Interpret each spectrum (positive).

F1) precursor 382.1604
86.0975 7
120.0800 7 C8H10N+
127.0496 17 C5H7N2O2+
136.0746 100 C8H10NO+
140.0685 20
164.9957 10
201.0866 15 C8H13N2O4+
212.1252 7
265.1179 13 C13H17N2O4+
309.0508 7
Assignment: Tentative composition C17H24N3O7+. (p = 0.53). It comes off at 1.0 min.

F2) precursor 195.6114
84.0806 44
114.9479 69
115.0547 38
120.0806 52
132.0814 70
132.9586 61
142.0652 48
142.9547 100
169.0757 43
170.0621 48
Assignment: No formula scored well. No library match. It comes off at 1.2 min.

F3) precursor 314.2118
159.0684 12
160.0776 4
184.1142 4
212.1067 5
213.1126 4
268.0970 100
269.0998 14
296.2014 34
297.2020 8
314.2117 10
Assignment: Tentative composition C20H28NO2+. Some main peaks are unassigned, so the spectrum may be mixed. It comes off at 5.6 min.

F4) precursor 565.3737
270.1839 45 C18H24NO+
271.1852 4
272.2003 39 C18H26NO+
273.2045 7
292.1662 33 C18H23NNaO+
293.1692 12
294.1821 100 C18H25NNaO+
295.1858 15
296.2000 85 C20H26NO+
297.2048 18
Assignment: Tentative composition C36H50N2NaO2+. (p = 0.79). It comes off at 6.4 min.

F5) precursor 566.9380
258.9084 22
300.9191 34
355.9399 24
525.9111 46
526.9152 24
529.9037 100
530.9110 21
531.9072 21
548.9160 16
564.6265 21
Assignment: Reads as inorganic or metal-containing ion. (p = 0.65). It comes off at 12.6 min.

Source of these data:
Source: Pseudomonas aeruginosa
Instrument: impact
Strain: PAO1
Setting: static 24-well plate, 37 C
Time: 72 h
Porcine gastric mucin % w/v: 1
Medium: ASMDM artificial sputum medium
Data set: Artificial Sputum Medium Formulation Impacts Psuedomonas aeruginosa Chemotype
Accession: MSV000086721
